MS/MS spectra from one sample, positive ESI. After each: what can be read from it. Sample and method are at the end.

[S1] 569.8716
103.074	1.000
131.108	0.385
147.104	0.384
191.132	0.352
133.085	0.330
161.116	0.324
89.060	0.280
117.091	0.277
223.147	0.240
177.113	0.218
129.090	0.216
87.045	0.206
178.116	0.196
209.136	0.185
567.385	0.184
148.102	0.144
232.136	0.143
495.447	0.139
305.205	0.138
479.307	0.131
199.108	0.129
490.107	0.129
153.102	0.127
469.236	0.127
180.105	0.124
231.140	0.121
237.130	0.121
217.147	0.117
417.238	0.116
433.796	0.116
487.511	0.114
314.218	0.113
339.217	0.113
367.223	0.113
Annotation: Small ions: 89.060 C4H9O2+, 87.045 C4H7O2+. Commonly read as 89.060 (polyethylene glycol unit), though other structures fit. No formula scored well. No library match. Observed at 4.9 min.

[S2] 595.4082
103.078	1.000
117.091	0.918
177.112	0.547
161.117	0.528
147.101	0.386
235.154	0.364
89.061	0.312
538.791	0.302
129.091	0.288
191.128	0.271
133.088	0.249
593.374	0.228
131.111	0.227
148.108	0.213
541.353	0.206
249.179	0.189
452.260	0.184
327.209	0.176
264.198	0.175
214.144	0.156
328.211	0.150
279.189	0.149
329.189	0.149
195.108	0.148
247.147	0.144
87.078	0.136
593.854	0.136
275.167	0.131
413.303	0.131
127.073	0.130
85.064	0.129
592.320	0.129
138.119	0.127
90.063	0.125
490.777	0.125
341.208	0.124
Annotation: Small ions: 89.061 C4H9O2+. Commonly read as 89.061 (polyethylene glycol unit), though other structures fit. No formula scored well. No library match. Observed at 5.3 min.

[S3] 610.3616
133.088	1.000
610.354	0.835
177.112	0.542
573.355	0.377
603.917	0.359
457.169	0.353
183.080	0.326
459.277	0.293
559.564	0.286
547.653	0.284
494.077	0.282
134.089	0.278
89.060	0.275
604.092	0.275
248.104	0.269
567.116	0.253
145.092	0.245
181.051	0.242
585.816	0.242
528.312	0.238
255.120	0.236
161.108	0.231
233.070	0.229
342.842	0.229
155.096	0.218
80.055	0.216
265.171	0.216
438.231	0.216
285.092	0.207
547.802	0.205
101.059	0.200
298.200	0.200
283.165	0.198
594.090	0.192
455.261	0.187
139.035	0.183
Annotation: Small ions: 89.060 C4H9O2+. Commonly read as 89.060 (polyethylene glycol unit), though other structures fit. Tentative formulas, best first: C32H52NO10+ (score 0.12, explains 53%). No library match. Observed at 4.3 min.

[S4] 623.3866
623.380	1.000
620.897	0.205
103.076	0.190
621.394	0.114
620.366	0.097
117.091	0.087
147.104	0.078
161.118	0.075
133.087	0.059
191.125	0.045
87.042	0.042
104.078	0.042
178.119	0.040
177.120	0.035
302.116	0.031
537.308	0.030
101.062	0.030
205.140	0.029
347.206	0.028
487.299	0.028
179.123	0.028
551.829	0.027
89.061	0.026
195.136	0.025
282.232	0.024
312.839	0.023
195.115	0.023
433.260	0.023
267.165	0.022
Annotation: Small ions: 89.061 C4H9O2+, 87.042 C4H7O2+. No formula scored well. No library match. Observed at 5.1 min.

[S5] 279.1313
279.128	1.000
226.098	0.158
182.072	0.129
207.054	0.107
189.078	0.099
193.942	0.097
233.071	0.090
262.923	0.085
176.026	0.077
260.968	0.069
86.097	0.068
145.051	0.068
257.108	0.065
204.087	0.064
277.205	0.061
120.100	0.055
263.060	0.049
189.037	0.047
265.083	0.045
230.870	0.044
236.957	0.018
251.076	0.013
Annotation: Small ions: 120.100 C5H14NO2+, 86.097 C5H12N+. Commonly read as 86.097 (leucine or isoleucine immonium), though other structures fit. No formula scored well. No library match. Observed at 2.5 min.

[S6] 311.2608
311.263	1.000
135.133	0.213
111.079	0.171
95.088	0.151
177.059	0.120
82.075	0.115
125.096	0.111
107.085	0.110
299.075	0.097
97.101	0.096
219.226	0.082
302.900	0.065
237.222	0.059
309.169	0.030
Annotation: Small ions: 97.101 C7H13+, 95.088 C7H11+. No formula scored well. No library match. Observed at 6.7 min.

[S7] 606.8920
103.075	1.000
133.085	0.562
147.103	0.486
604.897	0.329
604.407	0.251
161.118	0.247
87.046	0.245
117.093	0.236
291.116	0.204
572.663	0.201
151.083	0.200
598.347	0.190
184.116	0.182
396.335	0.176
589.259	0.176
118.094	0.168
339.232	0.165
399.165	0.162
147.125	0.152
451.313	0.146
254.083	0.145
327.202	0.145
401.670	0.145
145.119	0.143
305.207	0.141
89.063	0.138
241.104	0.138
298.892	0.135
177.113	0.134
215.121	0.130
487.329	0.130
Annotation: Small ions: 147.125 C5H15N4O+, 87.046 C4H7O2+. No formula scored well. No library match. Observed at 4.7 min.

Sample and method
Species: Homo sapiens
MS platform: maXis
Preparation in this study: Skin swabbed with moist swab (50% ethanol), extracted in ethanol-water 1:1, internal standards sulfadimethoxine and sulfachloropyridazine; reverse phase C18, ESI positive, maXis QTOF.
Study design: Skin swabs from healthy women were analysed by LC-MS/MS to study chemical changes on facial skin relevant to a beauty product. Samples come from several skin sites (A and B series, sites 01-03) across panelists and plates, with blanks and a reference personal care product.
Extract: ethanol-water 1:1
Material: facial skin swab
Method: C18 reverse phase, ESI positive, maXis
Clinical group: healthy
Data set: Shiseido skin samples
